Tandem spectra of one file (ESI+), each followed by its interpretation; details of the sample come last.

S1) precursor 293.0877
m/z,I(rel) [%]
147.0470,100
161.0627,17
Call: The ion at 147.0470 would be the monomer if this is a proton-bound dimer. Formula candidates: C12H21O4S2+, score 0.66. Top candidate: [M+H]+ of C12H20O4S2. Under C12H21O4S2+: fragments: 161.0627 C7H13O2S+, 147.0470 C6H11O2S+. RT = 0.6 min

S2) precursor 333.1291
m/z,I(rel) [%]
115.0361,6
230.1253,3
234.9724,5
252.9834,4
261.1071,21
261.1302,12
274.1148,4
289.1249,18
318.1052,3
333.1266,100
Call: No confident match or formula. RT = 0.7 min

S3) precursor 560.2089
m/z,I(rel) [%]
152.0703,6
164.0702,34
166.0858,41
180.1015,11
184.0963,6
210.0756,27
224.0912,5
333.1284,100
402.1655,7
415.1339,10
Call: Formula candidates: C23H34N3O13+, score 0.14. Small ions: 166.0858 C9H12NO2+, 152.0703 C8H10NO2+. RT = 0.8 min

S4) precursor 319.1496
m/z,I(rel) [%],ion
261.1071,100,C10H17N2O6+ loss of C3H6O
Call: Ion formula probably C13H23N2O7+. This ion alone may not settle the call. RT = 0.9 min

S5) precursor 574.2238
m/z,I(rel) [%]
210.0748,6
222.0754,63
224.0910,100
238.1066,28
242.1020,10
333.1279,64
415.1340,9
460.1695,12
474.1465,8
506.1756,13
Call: Formula candidates: C24H36N3O13+, score 0.12. RT = 1.1 min

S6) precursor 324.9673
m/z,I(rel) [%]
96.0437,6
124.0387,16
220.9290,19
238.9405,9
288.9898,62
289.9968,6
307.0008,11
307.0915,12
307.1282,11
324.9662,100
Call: Neutral losses: HCl to 288.9898. Small ions: 124.0387 C6H6NO2+. RT = 1.2 min

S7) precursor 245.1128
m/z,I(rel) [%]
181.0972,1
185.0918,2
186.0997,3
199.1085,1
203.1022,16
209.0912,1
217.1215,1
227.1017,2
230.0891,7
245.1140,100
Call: Neutral losses: H2O to 227.1017, C2H2O to 203.1022, C2H4O2 to 185.0918. RT = 1.2 min

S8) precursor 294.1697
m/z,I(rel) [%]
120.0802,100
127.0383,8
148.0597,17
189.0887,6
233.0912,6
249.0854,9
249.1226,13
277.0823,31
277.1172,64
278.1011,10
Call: Likely metal adduct ion. This scan alone may not settle the call. RT = 1.4 min

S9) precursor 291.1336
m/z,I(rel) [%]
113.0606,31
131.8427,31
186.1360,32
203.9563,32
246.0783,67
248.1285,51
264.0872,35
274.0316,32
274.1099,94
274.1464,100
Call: Composition C15H19N2O4+; not identified further. This scan alone may not settle the call. Some main peaks are unassigned, so the spectrum may be mixed. RT = 1.5 min

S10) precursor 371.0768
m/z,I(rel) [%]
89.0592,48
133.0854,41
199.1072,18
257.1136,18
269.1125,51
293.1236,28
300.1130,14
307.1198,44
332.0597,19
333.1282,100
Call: Small ions: 133.0854 C6H13O3+, 89.0592 C4H9O2+. RT = 1.6 min

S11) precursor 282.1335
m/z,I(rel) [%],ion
149.0956,4,C10H13O+
151.0748,5,C9H11O2+
191.1059,4,C12H15O2+ loss of C2H5NO3
224.0911,12,C11H14NO4+ loss of C3H6O
236.1273,21,C13H18NO3+ loss of CH2O2
240.1225,4,C12H18NO4+ loss of C2H2O
263.9506,21,
264.0842,4,
264.1190,4,
282.1308,100,precursor
Call: Likely formula C14H19NO5 ([M+H]+, ion C14H20NO5+). This scan alone may not settle the call. RT = 1.7 min.
Chance of each structure for C14H19NO5 [M+H]+: CC(=O)C=CC=C(C)C1CNC(C(=O)O)C1CC(=O)O (in silico) 18% | not listed 82%

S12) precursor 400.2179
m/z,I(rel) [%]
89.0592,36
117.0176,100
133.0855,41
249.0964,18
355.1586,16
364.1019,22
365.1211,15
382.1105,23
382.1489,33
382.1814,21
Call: Formula candidates: C16H34NO10+, score 0.15. Neutral losses: C2H7N to 355.1586. Small ions: 133.0855 C6H13O3+, 89.0592 C4H9O2+. RT = 2.4 min

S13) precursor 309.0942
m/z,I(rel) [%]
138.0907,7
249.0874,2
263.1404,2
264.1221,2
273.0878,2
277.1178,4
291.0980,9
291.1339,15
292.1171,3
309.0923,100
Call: Ion formula probably C13H18NaO7+. This scan alone may not settle the call. RT = 2.9 min

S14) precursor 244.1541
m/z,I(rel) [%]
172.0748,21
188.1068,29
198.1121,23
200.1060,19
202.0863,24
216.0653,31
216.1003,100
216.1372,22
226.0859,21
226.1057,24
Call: Composition C12H22NO4+; not identified further. This scan alone may not settle the call. RT = 3.1 min

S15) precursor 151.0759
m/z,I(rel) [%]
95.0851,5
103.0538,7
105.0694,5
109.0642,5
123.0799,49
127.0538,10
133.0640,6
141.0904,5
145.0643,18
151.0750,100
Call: Neutral losses: H2O to 133.0640, CO to 123.0799. Small ions: 123.0799 C8H11O+, 109.0642 C7H9O+, 105.0694 C8H9+, 103.0538 C8H7+, 95.0851 C7H11+. RT = 3.4 min

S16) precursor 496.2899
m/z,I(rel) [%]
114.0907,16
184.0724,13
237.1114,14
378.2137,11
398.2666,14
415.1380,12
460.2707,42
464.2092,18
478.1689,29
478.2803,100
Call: Ion formula probably C26H42NO8+. RT = 3.8 min

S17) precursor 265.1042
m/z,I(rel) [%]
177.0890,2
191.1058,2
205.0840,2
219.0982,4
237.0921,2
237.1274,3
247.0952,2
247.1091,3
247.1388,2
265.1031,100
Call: Ion formula probably C12H18NaO5+. This ion alone may not settle the call. RT = 3.8 min

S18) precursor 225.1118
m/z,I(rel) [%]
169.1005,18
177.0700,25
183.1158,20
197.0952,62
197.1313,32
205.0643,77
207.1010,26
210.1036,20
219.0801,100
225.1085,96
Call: Composition C12H17O4+; not identified further. This scan alone may not settle the call. RT = 4.1 min

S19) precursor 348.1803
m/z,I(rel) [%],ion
187.1350,9,
200.1428,23,C14H18N+
229.1422,6,C12H21O4+
272.2001,7,
286.1793,6,C18H24NO2+ loss of CH2O3
302.1399,6,
304.1898,100,C18H26NO3+ loss of CO2
330.1338,12,
330.1666,12,
348.1804,71,precursor
Call: Ion formula probably C19H26NO5+. RT = 4.1 min

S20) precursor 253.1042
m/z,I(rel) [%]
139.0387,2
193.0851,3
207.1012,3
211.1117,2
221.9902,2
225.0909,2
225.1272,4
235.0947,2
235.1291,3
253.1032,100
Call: Ion formula probably C11H18NaO5+. This ion alone may not settle the call. RT = 4.3 min

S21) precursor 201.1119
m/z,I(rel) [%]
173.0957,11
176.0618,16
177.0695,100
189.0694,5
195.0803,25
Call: Ion formula probably C10H17O4+. This ion alone may not settle the call. RT = 4.3 min

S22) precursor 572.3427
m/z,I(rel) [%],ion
212.1272,26,C11H18NO3+
230.1375,100,C11H20NO4+
376.2476,25,C22H34NO4+
394.2556,64,C22H36NO5+
412.2668,35,C22H38NO6+
474.3215,18,
518.3087,30,C29H44NO7+ loss of 3 H2O
536.3201,84,C29H46NO8+ loss of 2 H2O
554.3345,68,
572.3372,36,precursor
Call: Ion formula probably C29H50NO10+. RT = 4.4 min

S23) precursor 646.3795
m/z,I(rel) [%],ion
96.0438,13,C5H6NO+
165.0906,22,C10H13O2+
268.1528,13,C14H22NO4+
286.1638,100,C14H24NO5+
316.1749,22,C15H26NO6+
450.2837,17,C25H40NO6+
468.2933,23,C25H42NO7+
548.3571,22,C31H50NO7+ loss of CH6O5
592.3441,20,C32H50NO9+ loss of 3 H2O
610.3538,26,C32H52NO10+ loss of 2 H2O
Call: Ion formula probably C32H56NO12+. RT = 4.5 min

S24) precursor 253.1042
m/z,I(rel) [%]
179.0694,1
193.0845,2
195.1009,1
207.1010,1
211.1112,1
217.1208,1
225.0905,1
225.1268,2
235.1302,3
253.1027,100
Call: Ion formula probably C11H18NaO5+. This scan alone may not settle the call. RT = 4.9 min

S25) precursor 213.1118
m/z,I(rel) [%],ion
97.0641,51,C6H9O+
135.0800,47,C9H11O+ loss of C2H6O3
153.0904,70,C9H13O2+ loss of C2H4O2
157.1005,47,
163.0748,46,C10H11O2+ loss of CH6O2
181.0853,46,C10H13O3+ loss of CH4O
185.0952,84,
185.1316,49,
195.1371,100,
199.0959,77,C10H15O4+ loss of CH2
Call: Likely formula C11H16O4 ([M+H]+, ion C11H17O4+). RT = 4.9 min

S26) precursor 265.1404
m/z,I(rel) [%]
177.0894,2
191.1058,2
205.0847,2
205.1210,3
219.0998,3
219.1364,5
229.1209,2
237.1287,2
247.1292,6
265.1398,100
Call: Neutral losses: H2O to 247.1292. RT = 4.9 min

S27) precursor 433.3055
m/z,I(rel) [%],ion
156.1009,4,C8H14NO2+
170.1166,6,C9H16NO2+
196.1321,3,C11H18NO2+
351.1597,3,
369.1667,4,
387.1810,3,
397.1631,3,
415.1743,7,
415.2936,27,C25H39N2O3+ loss of H2O
433.3022,100,precursor
Call: Ion formula probably C25H41N2O4+. This scan alone may not settle the call. RT = 5.0 min

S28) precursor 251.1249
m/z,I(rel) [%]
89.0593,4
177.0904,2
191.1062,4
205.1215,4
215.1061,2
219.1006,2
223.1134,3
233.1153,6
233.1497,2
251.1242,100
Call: Likely formula C12H20O4 ([M+Na]+, ion C12H20NaO4+). RT = 5.1 min

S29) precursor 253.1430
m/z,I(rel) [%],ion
189.1269,8,C13H17O+ loss of CH2O2 + H2O
193.1210,8,C12H17O2+ loss of C2H4O2
207.1160,7,
207.1361,25,C13H19O2+ loss of CH2O2
209.1139,10,
211.1111,9,
217.1216,25,C14H17O2+ loss of 2 H2O
225.1265,14,
235.1310,87,C14H19O3+ loss of H2O
253.1406,100,precursor
Call: Likely formula C14H20O4 ([M+H]+, ion C14H21O4+). RT = 5.2 min

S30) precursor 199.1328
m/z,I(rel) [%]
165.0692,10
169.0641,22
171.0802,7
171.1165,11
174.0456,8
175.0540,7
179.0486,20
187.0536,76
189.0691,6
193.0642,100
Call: Composition C11H19O3+; not identified further. This ion alone may not settle the call. RT = 5.3 min

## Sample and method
Source given for the study: environmental samples
MS platform: LTQ Orbitrap Elite
Run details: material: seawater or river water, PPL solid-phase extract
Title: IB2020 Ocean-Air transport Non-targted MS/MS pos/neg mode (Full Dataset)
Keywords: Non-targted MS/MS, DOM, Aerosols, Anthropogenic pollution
